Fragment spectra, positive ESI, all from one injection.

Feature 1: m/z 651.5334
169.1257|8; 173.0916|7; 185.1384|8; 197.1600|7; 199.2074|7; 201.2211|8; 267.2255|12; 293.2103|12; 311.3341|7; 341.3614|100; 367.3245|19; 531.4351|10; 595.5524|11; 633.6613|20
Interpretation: Composition C43H71O4+; not identified further. A better scan would help confirm this. Much of the strong signal is not assigned to this ion. Observed at 3077 s.

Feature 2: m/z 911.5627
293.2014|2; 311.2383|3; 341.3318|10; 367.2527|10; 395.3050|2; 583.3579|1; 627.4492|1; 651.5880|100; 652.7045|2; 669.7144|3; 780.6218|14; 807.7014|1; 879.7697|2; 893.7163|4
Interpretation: Likely formula C49H83O13P ([M+H]+, ion C49H84O13P+). A better scan would help confirm this. Observed at 3092 s.

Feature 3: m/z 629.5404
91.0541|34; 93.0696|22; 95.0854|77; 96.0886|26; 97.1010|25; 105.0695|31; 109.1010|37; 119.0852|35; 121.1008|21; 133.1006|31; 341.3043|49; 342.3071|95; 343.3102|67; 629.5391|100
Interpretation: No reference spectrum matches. No confident formula. Fragments with one fitting formula: 121.1008 C9H13+, 119.0852 C9H11+, 109.1010 C8H13+, 105.0695 C8H9+, 97.1010 C7H13+, 95.0854 C7H11+, 93.0696 C7H9+, 91.0541 C7H7+. Observed at 3108 s.

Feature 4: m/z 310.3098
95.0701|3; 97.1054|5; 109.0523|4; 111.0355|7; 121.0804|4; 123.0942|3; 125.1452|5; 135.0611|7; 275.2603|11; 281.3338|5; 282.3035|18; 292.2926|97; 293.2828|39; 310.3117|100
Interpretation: Composition C20H40NO+; not identified further. A better scan would help confirm this. Observed at 3125 s.

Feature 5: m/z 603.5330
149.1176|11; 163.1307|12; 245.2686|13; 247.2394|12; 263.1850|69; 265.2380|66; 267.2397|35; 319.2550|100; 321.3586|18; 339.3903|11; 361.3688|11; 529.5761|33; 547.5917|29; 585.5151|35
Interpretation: Tentative composition C39H71O4+. A better scan would help confirm this. Observed at 3128 s.

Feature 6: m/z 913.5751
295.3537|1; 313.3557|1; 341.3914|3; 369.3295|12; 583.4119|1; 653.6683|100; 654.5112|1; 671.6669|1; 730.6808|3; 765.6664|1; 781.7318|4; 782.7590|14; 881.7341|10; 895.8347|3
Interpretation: Composition C49H86O13P+; not identified further. A better scan would help confirm this. Much of the strong signal is not assigned to this ion. Observed at 3146 s.

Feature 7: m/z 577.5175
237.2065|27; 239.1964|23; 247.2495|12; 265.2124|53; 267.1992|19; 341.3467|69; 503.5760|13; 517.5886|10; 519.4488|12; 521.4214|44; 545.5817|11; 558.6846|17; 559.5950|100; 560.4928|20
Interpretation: Composition C37H69O4+; not identified further. A better scan would help confirm this. Observed at 3159 s.

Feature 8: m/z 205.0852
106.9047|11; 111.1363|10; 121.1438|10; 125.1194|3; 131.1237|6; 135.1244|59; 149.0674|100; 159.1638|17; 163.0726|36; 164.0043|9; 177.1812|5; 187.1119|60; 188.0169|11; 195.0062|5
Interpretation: Composition C12H13O3+; not identified further. A better scan would help confirm this. Much of the strong signal is not assigned to this ion. Observed at 3160 s.

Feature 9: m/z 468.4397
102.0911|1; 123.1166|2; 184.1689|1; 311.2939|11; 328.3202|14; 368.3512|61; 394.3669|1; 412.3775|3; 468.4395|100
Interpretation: Tentative composition C29H58NO3+. Observed at 3164 s.
Structure candidates for C29H57NO3 [M+H]+, most likely first: 0.40 CCCCCCCCCCCCCCCCCC(=O)OCCN1C(C)(C)CC(O)CC1(C)C; 0.60 something else
Peak formulas, by exact mass: 468.4395 C29H58NO3+ precursor; 412.3775 C25H50NO3+ (loss of C4H8); 368.3512 C23H46NO2+; 328.3202 C20H42NO2+; 311.2939 C20H39O2+

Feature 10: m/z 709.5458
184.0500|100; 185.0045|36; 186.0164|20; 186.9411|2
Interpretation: Tentatively the lipid PC 29:0 (C37H74NO8P, [M+NH4]+). A better scan would help confirm this. Observed at 3178 s.
Peak formulas, by exact mass: 186.0164 C3H9NO6P+

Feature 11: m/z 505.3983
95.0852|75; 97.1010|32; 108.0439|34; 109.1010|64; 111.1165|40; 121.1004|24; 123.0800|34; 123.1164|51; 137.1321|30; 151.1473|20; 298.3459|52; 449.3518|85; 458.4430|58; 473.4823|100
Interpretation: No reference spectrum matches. No confident formula. Fragments with one fitting formula: 137.1321 C10H17+, 123.1164 C9H15+, 111.1165 C8H15+, 109.1010 C8H13+, 97.1010 C7H13+, 95.0852 C7H11+. Observed at 3190 s.

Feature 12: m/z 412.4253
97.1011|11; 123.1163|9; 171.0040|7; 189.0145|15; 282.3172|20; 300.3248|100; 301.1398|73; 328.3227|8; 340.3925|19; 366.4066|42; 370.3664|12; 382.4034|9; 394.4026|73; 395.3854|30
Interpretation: Tentative composition C25H54N3O+. A better scan would help confirm this. Observed at 3193 s.

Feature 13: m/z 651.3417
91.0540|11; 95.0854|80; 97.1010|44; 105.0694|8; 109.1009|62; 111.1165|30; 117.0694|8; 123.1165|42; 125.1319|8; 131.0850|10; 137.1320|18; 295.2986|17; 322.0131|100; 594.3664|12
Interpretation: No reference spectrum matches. No confident formula. Fragments with one fitting formula: 137.1320 C10H17+, 131.0850 C10H11+, 125.1319 C9H17+, 123.1165 C9H15+, 117.0694 C9H9+, 111.1165 C8H15+, 109.1009 C8H13+, 105.0694 C8H9+, 97.1010 C7H13+, 95.0854 C7H11+, 91.0540 C7H7+. Observed at 3197 s.

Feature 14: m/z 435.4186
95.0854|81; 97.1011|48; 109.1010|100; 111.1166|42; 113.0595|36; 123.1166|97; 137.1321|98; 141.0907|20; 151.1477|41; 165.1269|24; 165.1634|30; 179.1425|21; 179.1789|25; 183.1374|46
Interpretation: Likely formula C29H54O2 ([M+H]+, ion C29H55O2+). Observed at 3211 s.
Peak formulas, by exact mass: 183.1374 C11H19O2+; 179.1789 C13H23+; 179.1425 C12H19O+; 165.1634 C12H21+; 165.1269 C11H17O+; 151.1477 C11H19+; 141.0907 C8H13O2+; 137.1321 C10H17+; 123.1166 C9H15+; 113.0595 C6H9O2+; 111.1166 C8H15+; 109.1010 C8H13+; 97.1011 C7H13+; 95.0854 C7H11+

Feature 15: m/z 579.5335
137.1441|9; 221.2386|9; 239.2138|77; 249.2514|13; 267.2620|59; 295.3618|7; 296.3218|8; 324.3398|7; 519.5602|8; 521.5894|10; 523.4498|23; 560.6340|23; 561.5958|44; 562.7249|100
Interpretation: Composition C37H71O4+; not identified further. A better scan would help confirm this. Observed at 3220 s.

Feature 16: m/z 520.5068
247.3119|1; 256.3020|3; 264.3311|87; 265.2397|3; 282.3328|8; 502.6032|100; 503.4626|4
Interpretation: Composition C34H66NO2+; not identified further. A better scan would help confirm this. Much of the strong signal is not assigned to this ion. Observed at 3234 s.

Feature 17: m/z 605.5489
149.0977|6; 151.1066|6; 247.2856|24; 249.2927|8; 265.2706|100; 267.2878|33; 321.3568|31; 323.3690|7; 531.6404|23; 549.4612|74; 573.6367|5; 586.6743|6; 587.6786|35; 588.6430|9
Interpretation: Tentative composition C39H73O4+. A better scan would help confirm this. Observed at 3239 s.

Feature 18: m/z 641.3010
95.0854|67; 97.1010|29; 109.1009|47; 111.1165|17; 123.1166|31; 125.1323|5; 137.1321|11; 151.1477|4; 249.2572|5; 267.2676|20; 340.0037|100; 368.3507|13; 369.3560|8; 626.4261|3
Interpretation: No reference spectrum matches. No confident formula. Fragments with one fitting formula: 137.1321 C10H17+, 125.1323 C9H17+, 123.1166 C9H15+, 111.1165 C8H15+, 109.1009 C8H13+, 97.1010 C7H13+, 95.0854 C7H11+. Observed at 3250 s.

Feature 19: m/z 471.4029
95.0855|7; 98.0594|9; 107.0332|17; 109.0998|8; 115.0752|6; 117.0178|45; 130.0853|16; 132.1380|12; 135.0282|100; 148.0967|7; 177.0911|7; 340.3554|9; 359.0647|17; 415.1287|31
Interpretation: Tentative composition C28H55O5+. A better scan would help confirm this. Observed at 3263 s.
Peak formulas, by exact mass: 177.0911 C11H13O2+; 135.0282 C4H7O5+; 117.0178 C4H5O4+; 115.0752 C6H11O2+; 109.0998 C8H13+; 107.0332 C3H7O4+; 95.0855 C7H11+

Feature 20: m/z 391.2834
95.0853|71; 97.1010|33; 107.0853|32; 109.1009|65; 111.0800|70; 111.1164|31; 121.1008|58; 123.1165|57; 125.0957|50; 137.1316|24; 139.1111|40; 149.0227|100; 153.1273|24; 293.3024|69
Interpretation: Tentative composition C24H39O4+. Observed at 3310 s.
Peak formulas, by exact mass: 153.1273 C10H17O+; 149.0227 C8H5O3+; 139.1111 C9H15O+; 137.1316 C10H17+; 125.0957 C8H13O+; 123.1165 C9H15+; 121.1008 C9H13+; 111.1164 C8H15+; 111.0800 C7H11O+; 109.1009 C8H13+; 107.0853 C8H11+; 97.1010 C7H13+; 95.0853 C7H11+

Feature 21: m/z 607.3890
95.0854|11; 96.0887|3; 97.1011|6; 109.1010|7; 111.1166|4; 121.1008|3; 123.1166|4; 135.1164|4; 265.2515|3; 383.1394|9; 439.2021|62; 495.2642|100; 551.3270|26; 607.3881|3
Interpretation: Likely formula C38H55O4P ([M+H]+, ion C38H56O4P+). Observed at 3322 s.
Structure candidates for C38H55O4P [M+H]+, most likely first: 0.15 CC(C)(C)c1ccc(OP(=O)(Oc2ccc(C(C)(C)C)cc2C(C)(C)C)Oc2ccc(C(C)(C)C)cc2C(C)(C)C)cc1 (in silico); 0.04 (2-tert-butylphenyl) bis(2,4-ditert-butylphenyl) phosphate, CC(C)(C)c1ccc(OP(=O)(Oc2ccccc2C(C)(C)C)Oc2ccc(C(C)(C)C)cc2C(C)(C)C)c(C(C)(C)C)c1; 0.81 something else
Peak formulas, by exact mass: 607.3881 C38H56O4P+ precursor; 551.3270 C34H48O4P+ (loss of C4H8); 495.2642 C30H40O4P+; 439.2021 C26H32O4P+; 383.1394 C22H24O4P+; 109.1010 C8H13+; 97.1011 C7H13+; 95.0854 C7H11+

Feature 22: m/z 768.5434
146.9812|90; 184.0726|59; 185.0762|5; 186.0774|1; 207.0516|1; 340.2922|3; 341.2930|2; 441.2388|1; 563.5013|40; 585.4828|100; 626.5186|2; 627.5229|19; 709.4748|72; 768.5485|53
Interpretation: Tentative composition C41H80NNaO8P+. Class: Glycerophospholipids. Observed at 3327 s.
Peak formulas, by exact mass: 768.5485 C41H80NNaO8P+ precursor; 709.4748 C38H71NaO8P+ (loss of C3H9N); 146.9812 C2H5NaO4P+

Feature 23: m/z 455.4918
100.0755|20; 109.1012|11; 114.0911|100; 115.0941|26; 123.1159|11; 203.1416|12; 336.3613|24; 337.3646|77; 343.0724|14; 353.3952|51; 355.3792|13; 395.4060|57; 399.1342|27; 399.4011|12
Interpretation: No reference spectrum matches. No confident formula. Fragments with one fitting formula: 109.1012 C8H13+. Observed at 3328 s.

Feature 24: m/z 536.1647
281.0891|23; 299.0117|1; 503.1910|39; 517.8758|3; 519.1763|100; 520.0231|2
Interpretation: Likely siloxane background ion. A better scan would help confirm this. Observed at 3364 s.

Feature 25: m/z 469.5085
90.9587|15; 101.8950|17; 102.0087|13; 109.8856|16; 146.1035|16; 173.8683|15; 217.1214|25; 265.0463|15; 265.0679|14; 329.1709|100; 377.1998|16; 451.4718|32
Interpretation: Tentative composition C30H65N2O+. A better scan would help confirm this. Observed at 3364 s.

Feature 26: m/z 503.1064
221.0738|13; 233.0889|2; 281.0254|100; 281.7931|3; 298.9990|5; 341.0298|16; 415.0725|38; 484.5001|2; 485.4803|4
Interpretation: Likely siloxane background ion. A better scan would help confirm this. Observed at 3371 s.

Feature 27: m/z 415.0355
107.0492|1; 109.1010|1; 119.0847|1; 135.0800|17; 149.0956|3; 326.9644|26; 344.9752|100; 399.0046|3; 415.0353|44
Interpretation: Likely inorganic or metal-containing ion. Observed at 3372 s.

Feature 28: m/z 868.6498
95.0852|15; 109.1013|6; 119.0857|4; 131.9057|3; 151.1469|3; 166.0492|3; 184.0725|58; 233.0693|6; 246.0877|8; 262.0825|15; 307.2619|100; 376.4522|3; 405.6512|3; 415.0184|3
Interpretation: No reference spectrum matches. No confident formula. Fragments with one fitting formula: 109.1013 C8H13+, 95.0852 C7H11+. Observed at 3374 s.

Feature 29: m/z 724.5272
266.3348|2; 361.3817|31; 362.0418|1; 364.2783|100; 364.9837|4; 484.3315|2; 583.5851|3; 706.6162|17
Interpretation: Composition C41H75NO7P+; not identified further. A better scan would help confirm this. Observed at 3390 s.
Peak formulas, by exact mass: 361.3817 C26H49+

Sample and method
Organism: Homo sapiens
Instrument: LTQ Orbitrap Velos
Sample: treatment: icMERS-CoV infection; material: primary lung fibroblasts; time: 24 h; method: lipidomics LC-MS/MS, HSST3 column, positive mode
Data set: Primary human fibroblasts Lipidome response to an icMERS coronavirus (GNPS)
